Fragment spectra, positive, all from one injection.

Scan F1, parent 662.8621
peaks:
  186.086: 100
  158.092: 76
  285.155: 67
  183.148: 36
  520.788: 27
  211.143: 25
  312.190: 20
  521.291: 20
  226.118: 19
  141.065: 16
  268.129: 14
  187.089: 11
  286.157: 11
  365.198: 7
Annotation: Fragments with one fitting formula: 158.092 C6H12N3O2+, 141.065 C6H9N2O2+. RT = 3.6 min

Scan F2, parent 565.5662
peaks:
  310.311: 100  # C20H40NO+
  282.280: 88  # C18H36NO+
  283.283: 31
  299.304: 21
  309.326: 18  # C20H41N2+
  327.337: 18  # C20H43N2O+
  281.294: 16
  311.312: 15
  135.003: 14
  565.570: 7  # precursor
  300.310: 6
  195.972: 5
  563.372: 5
  328.339: 5
Annotation: Likely N-[2-(hexadecanoylamino)ethyl]octadecanamide, CCCCCCCCCCCCCCCCCC(=O)NCCNC(=O)CCCCCCCCCCCCCCC or a close isomer (C36H72N2O2, [M+H]+). RT = 13.1 min.
Chance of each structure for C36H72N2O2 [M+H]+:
N-[2-(hexadecanoylamino)ethyl]octadecanamide, CCCCCCCCCCCCCCCCCC(=O)NCCNC(=O)CCCCCCCCCCCCCCC, p=73%
not listed, p=27%

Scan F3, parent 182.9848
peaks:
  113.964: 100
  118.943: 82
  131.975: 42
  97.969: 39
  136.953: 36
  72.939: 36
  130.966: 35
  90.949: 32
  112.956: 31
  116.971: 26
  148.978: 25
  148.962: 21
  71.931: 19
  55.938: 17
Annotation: Likely inorganic or metal-containing ion. RT = 13.3 min

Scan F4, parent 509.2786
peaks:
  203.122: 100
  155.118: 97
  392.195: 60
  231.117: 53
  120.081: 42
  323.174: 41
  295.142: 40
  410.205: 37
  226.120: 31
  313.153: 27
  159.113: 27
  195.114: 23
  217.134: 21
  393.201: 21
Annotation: Fragments with one fitting formula: 159.113 C7H15N2O2+, 155.118 C8H15N2O+, 120.081 C8H10N+. RT = 4.4 min

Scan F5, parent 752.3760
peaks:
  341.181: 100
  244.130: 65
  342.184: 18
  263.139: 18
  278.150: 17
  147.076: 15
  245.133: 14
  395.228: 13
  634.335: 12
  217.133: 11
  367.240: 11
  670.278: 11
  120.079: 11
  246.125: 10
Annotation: Fragments with one fitting formula: 147.076 C5H11N2O3+. RT = 4.2 min

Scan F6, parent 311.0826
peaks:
  156.077: 100  # C6H10N3O2+ (loss of C6H5NO2S)
  108.045: 47  # C6H6NO+
  156.013: 39
  311.083: 19  # precursor
  154.062: 17  # C6H8N3O2+ (loss of C6H7NO2S)
  218.021: 14
  165.009: 12
  245.105: 12
  155.070: 12  # C8H11O3+ (loss of C4H4N4OS)
  183.019: 11
  141.052: 11
  173.060: 10
  100.992: 10
  191.024: 9
Annotation: [M+H]+ of C12H14N4O4S, probably Sulfadimethoxine, COc1cc(NS(=O)(=O)c2ccc(N)cc2)nc(OC)n1. RT = 4.4 min.
Chance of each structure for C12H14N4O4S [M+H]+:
Sulfadimethoxine, COc1cc(NS(=O)(=O)c2ccc(N)cc2)nc(OC)n1, p=76%
sulphamoprine, COc1cc(OC)nc(NS(=O)(=O)c2ccc(N)cc2)n1, p=9%
Sulfadoxine, COc1ncnc(NS(=O)(=O)c2ccc(N)cc2)c1OC, p=5%
not listed, p=10%

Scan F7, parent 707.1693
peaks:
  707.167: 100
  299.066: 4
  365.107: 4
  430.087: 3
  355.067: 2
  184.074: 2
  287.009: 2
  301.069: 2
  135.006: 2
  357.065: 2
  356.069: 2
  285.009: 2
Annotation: Likely siloxane background ion. This scan alone may not settle the call. RT = 10.0 min

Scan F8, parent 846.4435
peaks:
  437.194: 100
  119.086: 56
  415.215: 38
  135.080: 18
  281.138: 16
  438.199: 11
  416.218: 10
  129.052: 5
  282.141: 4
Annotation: Fragments with one fitting formula: 135.080 C9H11O+, 119.086 C9H11+. RT = 6.3 min

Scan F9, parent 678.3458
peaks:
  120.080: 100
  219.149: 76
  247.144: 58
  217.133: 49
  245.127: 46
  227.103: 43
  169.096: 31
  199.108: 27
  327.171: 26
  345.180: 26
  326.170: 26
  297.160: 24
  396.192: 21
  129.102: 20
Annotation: Fragments with one fitting formula: 129.102 C6H13N2O+. RT = 4.2 min

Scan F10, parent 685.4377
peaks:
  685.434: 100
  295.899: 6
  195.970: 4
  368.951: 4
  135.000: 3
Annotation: Composition C42H63NaO4P+; not identified further. This ion alone may not settle the call. RT = 11.7 min

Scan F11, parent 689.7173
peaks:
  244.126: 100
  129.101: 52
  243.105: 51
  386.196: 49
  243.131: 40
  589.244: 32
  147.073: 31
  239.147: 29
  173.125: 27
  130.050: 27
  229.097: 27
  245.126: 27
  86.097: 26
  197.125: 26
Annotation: Fragments with one fitting formula: 130.050 C5H8NO3+, 86.097 C5H12N+. RT = 3.8 min

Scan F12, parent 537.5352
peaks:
  282.280: 100  # C18H36NO+
  299.306: 23  # C18H39N2O+
  283.283: 19
  281.294: 12
  300.310: 5
  135.004: 5
Annotation: [M+H]+ of C34H68N2O2; a weak lead is N-[2-(hexadecanoylamino)ethyl]hexadecanamide, CCCCCCCCCCCCCCCC(=O)NCCNC(=O)CCCCCCCCCCCCCCC or something close to it. RT = 11.9 min.
Chance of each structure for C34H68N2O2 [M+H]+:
N-[2-(hexadecanoylamino)ethyl]hexadecanamide, CCCCCCCCCCCCCCCC(=O)NCCNC(=O)CCCCCCCCCCCCCCC, p=68%
not listed, p=32%

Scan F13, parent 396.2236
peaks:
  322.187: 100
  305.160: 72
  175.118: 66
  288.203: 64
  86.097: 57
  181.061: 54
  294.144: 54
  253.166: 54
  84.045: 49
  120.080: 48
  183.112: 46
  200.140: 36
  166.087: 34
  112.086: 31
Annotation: Neutral losses: C3H9NO2 to 305.160. Fragments with one fitting formula: 166.087 C9H12NO2+, 120.080 C8H10N+, 86.097 C5H12N+, 84.045 C4H6NO+. RT = 4.0 min

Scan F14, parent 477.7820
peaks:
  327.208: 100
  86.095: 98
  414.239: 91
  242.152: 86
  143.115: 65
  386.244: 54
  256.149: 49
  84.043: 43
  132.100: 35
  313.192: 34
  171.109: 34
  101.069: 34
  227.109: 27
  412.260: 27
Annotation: No confident match or formula. RT = 3.8 min

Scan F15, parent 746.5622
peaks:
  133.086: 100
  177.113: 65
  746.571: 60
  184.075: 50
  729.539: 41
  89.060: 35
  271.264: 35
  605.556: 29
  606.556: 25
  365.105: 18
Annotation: Fragments with one fitting formula: 133.086 C6H13O3+, 89.060 C4H9O2+. RT = 8.1 min

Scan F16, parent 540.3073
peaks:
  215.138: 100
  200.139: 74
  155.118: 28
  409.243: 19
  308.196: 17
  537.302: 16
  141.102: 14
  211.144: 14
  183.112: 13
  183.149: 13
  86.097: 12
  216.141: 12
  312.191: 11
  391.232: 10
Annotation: Fragments with one fitting formula: 155.118 C8H15N2O+, 86.097 C5H12N+. RT = 4.0 min

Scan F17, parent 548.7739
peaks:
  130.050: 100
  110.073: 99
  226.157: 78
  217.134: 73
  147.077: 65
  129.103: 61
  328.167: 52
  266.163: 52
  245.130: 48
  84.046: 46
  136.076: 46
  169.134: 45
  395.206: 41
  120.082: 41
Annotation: Fragments with one fitting formula: 147.077 C5H11N2O3+, 130.050 C5H8NO3+. RT = 3.9 min

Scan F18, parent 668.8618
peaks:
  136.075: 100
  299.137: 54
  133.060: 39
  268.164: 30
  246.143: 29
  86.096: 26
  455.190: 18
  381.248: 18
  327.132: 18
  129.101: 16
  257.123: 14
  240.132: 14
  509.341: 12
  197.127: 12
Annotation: Fragments with one fitting formula: 86.096 C5H12N+. RT = 3.7 min

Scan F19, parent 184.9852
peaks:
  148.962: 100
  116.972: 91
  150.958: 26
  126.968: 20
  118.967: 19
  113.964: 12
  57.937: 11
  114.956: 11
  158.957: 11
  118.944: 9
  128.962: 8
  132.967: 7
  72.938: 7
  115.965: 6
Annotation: Likely inorganic or metal-containing ion. RT = 13.2 min

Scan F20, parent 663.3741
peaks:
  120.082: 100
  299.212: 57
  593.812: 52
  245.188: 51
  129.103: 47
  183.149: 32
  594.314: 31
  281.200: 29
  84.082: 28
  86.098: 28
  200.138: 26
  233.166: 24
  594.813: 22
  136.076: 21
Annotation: Not annotated. RT = 4.6 min

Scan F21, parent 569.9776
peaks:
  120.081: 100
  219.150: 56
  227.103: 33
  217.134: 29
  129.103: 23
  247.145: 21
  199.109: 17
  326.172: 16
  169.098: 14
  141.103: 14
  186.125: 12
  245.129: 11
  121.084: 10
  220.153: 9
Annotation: Fragments with one fitting formula: 141.103 C7H13N2O+, 129.103 C6H13N2O+, 120.081 C8H10N+. RT = 4.3 min

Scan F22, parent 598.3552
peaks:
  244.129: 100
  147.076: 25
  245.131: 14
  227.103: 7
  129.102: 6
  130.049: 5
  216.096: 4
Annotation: Fragments with one fitting formula: 147.076 C5H11N2O3+, 129.102 C6H13N2O+. RT = 3.6 min

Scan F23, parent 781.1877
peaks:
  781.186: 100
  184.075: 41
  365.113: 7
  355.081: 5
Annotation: Likely siloxane background ion. This scan alone may not settle the call. RT = 10.4 min

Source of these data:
Source: Bos taurus (cow) with fermenting bacteria
Mass spectrometer: maXis
Extract: ethanol-water (19:1)
Method: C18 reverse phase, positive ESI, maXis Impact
Brand: Sun Valley Dairy
Material: yogurt
Data set: Sytem wide MS class 2018 Food group 4 milk yogurt
Tags: yogurt, milk, food, GFOP
